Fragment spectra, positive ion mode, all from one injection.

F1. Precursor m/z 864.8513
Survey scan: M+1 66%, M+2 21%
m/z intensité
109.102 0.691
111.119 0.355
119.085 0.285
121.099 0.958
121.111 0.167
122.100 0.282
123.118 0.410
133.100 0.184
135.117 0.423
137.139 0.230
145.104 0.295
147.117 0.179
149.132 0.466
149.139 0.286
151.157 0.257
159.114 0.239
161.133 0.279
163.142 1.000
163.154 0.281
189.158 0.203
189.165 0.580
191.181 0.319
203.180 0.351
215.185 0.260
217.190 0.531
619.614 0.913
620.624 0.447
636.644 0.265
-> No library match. No formula scored well. Fragments with one fitting formula: 163.154 C6H19N4O+, 161.133 C12H17+, 149.139 C5H17N4O+, 147.117 C11H15+, 123.118 C9H15+, 119.085 C9H11+, 109.102 C8H13+. RT = 10.7 min Energy setting: 20.

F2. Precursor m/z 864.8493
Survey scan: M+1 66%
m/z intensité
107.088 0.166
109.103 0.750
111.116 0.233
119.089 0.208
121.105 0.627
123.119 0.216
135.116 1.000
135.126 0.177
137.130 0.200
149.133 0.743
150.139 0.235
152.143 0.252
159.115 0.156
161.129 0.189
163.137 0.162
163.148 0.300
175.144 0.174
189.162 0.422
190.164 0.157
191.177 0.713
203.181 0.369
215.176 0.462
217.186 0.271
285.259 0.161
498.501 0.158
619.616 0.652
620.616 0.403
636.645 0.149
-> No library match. No formula scored well. Fragments with one fitting formula: 163.148 C12H19+, 149.133 C11H17+, 111.116 C8H15+. RT = 10.7 min Energy setting: 20.

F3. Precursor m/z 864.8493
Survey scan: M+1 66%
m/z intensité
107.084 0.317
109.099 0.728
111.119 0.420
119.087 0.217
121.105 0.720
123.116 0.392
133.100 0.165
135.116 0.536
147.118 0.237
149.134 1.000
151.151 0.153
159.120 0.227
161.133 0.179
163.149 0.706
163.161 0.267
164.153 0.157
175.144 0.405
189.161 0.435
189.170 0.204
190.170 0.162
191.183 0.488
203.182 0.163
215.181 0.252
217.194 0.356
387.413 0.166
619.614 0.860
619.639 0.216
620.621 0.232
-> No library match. No formula scored well. Fragments with one fitting formula: 163.149 C12H19+, 161.133 C12H17+, 149.134 C11H17+, 147.118 C11H15+. RT = 10.7 min Energy setting: 20.

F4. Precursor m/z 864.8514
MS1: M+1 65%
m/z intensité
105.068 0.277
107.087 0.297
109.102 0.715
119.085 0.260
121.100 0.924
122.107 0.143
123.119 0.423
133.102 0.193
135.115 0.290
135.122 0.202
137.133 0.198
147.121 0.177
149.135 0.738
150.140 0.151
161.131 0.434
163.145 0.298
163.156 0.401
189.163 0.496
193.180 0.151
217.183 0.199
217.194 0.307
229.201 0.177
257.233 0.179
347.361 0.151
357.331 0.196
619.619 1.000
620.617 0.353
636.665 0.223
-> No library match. No formula scored well. Fragments with one fitting formula: 163.156 C6H19N4O+, 137.133 C10H17+, 133.102 C10H13+, 119.085 C9H11+. RT = 10.7 min Energy setting: 20.

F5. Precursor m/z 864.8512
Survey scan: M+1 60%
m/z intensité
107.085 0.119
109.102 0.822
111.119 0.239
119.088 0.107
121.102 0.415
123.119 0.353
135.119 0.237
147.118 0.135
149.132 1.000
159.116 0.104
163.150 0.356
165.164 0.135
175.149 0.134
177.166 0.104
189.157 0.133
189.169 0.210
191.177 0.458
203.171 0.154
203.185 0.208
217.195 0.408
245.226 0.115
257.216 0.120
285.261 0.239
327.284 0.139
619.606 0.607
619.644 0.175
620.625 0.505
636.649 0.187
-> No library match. No formula scored well. Fragments with one fitting formula: 165.164 C12H21+, 149.132 C11H17+, 147.118 C11H15+, 109.102 C8H13+. RT = 10.7 min Energy setting: 20.

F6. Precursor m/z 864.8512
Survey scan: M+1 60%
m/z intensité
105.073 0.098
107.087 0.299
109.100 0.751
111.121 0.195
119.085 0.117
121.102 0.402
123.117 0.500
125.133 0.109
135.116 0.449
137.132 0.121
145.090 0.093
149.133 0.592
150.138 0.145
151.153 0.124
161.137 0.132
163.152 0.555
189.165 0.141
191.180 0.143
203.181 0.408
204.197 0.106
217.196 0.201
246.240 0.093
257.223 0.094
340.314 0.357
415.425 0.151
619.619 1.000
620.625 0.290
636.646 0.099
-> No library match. No formula scored well. Fragments with one fitting formula: 149.133 C11H17+, 137.132 C10H17+, 125.133 C9H17+, 123.117 C9H15+, 119.085 C9H11+. RT = 10.7 min Energy setting: 20.

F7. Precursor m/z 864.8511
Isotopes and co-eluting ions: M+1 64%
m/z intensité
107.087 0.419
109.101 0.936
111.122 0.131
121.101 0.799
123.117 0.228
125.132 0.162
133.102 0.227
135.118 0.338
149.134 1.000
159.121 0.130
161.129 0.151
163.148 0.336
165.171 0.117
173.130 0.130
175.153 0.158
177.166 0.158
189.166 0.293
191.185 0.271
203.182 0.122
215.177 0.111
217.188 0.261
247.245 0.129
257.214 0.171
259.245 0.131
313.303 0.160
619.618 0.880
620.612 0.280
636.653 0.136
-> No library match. No formula scored well. Fragments with one fitting formula: 163.148 C12H19+, 133.102 C10H13+, 125.132 C9H17+, 123.117 C9H15+. RT = 10.7 min Energy setting: 20.

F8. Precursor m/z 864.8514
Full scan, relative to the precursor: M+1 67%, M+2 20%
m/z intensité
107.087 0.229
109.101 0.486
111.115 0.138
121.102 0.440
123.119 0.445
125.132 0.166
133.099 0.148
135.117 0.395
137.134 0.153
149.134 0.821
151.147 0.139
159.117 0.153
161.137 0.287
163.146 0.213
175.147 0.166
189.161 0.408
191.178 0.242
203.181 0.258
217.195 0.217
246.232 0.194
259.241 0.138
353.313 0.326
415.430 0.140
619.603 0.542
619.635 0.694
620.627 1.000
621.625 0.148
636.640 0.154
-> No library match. No formula scored well. Fragments with one fitting formula: 159.117 C12H15+, 125.132 C9H17+, 109.101 C8H13+. RT = 10.7 min Energy setting: 20.

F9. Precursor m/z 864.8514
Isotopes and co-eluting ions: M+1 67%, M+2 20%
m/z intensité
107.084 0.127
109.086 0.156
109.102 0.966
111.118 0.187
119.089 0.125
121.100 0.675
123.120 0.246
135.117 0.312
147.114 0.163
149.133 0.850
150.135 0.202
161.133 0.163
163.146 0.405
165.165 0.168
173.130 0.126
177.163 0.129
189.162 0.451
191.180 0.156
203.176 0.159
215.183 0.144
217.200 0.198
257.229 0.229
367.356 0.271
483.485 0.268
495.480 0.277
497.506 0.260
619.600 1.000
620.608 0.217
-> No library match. No formula scored well. Fragments with one fitting formula: 161.133 C12H17+, 149.133 C11H17+, 111.118 C8H15+, 109.102 C8H13+. RT = 10.7 min Energy setting: 20.

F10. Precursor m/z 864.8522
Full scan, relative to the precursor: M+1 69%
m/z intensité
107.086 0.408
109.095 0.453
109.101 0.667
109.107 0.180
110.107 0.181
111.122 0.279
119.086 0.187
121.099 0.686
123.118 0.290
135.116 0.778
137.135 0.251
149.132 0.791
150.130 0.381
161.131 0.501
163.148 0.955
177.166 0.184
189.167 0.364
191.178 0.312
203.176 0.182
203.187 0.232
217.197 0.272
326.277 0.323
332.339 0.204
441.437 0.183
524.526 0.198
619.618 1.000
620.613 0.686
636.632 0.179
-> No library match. No formula scored well. Fragments with one fitting formula: 163.148 C12H19+, 123.118 C9H15+, 119.086 C9H11+, 109.101 C8H13+, 107.086 C8H11+. RT = 10.7 min Energy setting: 20.

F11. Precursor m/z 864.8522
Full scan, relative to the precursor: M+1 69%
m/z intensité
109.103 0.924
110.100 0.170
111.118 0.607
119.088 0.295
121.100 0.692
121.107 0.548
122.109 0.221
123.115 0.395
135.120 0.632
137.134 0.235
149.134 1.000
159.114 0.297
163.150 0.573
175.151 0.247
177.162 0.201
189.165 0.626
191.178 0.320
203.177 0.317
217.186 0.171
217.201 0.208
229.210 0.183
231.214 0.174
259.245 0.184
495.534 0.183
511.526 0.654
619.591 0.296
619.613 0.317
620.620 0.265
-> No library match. No formula scored well. Fragments with one fitting formula: 149.134 C11H17+, 137.134 C10H17+. RT = 10.7 min Energy setting: 20.

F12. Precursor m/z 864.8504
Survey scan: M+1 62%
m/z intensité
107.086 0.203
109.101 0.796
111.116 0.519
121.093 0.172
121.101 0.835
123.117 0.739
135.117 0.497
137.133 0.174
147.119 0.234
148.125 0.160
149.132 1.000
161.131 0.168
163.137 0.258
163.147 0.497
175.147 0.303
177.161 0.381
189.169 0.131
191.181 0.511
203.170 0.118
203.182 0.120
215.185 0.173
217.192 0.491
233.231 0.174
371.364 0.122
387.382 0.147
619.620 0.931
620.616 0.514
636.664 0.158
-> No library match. No formula scored well. Fragments with one fitting formula: 137.133 C10H17+, 123.117 C9H15+, 111.116 C8H15+, 109.101 C8H13+, 107.086 C8H11+. RT = 10.7 min Energy setting: 20.

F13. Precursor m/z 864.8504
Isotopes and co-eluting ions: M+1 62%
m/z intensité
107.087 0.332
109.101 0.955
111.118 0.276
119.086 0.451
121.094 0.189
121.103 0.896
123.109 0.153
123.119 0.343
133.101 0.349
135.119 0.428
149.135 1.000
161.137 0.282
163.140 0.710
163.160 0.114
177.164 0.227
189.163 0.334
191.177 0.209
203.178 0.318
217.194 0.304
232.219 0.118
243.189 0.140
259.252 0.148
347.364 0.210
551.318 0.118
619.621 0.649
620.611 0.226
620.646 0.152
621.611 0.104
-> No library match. No formula scored well. Fragments with one fitting formula: 133.101 C10H13+, 119.086 C9H11+, 109.101 C8H13+, 107.087 C8H11+. RT = 10.7 min Energy setting: 20.

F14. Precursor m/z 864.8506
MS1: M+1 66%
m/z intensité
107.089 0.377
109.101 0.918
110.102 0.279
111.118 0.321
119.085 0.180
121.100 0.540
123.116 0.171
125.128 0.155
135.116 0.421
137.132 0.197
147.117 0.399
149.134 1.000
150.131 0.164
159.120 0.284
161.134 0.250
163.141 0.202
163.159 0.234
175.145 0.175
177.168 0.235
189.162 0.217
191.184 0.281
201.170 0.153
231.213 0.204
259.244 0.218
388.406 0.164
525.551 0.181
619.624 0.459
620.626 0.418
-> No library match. No formula scored well. Fragments with one fitting formula: 147.117 C11H15+, 137.132 C10H17+, 109.101 C8H13+. RT = 10.7 min Energy setting: 20.

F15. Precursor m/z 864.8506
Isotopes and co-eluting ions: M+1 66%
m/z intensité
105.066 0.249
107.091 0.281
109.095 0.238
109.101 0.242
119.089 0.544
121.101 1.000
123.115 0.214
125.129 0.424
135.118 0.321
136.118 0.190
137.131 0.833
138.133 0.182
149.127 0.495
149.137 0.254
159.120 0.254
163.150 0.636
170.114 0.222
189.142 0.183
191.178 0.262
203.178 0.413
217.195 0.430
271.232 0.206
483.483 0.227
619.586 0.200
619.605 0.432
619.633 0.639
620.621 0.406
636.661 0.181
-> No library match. No formula scored well. Fragments with one fitting formula: 149.127 C6H17N2O2+, 109.101 C8H13+. RT = 10.7 min Energy setting: 20.

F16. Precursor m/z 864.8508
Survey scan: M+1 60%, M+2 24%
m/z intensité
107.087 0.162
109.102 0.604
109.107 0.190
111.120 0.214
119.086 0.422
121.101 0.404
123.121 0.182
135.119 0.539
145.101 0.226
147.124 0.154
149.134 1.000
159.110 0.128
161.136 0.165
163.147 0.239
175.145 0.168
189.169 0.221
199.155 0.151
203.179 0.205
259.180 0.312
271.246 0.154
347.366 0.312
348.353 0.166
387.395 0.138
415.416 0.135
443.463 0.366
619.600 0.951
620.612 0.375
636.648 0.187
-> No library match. No formula scored well. Fragments with one fitting formula: 147.124 C5H15N4O+, 145.101 C11H13+, 119.086 C9H11+, 109.102 C8H13+. RT = 10.8 min Energy setting: 20.

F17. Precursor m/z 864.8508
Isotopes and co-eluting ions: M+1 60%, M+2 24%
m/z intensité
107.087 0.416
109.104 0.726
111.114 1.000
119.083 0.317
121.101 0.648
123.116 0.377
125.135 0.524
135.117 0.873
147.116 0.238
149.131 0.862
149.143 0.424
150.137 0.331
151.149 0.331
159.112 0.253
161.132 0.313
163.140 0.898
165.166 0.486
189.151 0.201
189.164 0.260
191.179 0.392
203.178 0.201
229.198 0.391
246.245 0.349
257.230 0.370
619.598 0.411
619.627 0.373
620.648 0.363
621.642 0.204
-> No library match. No formula scored well. Fragments with one fitting formula: 161.132 C12H17+, 151.149 C11H19+. RT = 10.8 min Energy setting: 20.

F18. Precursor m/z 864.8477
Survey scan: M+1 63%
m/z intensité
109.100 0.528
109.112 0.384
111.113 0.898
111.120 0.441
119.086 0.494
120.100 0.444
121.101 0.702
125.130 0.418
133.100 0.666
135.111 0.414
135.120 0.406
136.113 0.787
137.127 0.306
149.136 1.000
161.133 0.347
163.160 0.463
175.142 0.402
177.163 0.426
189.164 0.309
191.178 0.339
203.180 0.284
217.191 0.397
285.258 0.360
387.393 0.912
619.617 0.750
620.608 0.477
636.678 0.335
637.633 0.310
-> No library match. No formula scored well. Fragments with one fitting formula: 161.133 C12H17+, 119.086 C9H11+. RT = 10.8 min Energy setting: 20.

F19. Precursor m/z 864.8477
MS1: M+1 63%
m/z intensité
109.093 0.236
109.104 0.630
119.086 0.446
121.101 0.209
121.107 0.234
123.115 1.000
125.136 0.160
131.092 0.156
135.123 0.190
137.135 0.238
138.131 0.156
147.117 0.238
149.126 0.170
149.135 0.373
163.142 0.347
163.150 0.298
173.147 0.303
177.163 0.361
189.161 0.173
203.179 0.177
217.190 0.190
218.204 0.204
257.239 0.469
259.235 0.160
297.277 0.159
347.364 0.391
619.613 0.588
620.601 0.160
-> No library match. No formula scored well. Fragments with one fitting formula: 147.117 C11H15+, 119.086 C9H11+. RT = 10.8 min Energy setting: 20.

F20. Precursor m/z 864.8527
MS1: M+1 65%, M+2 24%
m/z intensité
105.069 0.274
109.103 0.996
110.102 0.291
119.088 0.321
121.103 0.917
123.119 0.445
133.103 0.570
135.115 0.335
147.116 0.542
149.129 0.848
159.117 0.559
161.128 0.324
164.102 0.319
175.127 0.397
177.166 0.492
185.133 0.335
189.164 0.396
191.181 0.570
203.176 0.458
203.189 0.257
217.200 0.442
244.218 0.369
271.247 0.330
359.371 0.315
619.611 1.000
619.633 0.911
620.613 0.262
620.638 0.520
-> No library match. No formula scored well. Fragments with one fitting formula: 159.117 C12H15+, 147.116 C11H15+. RT = 10.8 min Energy setting: 20.

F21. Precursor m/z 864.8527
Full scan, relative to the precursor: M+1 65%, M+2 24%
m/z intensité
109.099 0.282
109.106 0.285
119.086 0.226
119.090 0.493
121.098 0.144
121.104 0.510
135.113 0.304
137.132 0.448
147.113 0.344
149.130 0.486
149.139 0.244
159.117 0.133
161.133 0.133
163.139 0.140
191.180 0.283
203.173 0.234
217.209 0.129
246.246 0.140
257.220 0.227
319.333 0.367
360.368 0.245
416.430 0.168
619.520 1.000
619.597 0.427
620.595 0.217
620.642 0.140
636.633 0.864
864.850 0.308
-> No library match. No formula scored well. Fragments with one fitting formula: 161.133 C12H17+, 159.117 C12H15+, 149.139 C5H17N4O+, 137.132 C10H17+, 119.086 C9H11+. RT = 10.8 min Energy setting: 20.

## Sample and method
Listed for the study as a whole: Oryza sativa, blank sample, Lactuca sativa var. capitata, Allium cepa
Acquired on: Waters Xevo G2 Q-Tof
Sample: cultivar: Kujou futonegi; growth med: soil (promix and vermiculite); tissue: leaf, stem
Study: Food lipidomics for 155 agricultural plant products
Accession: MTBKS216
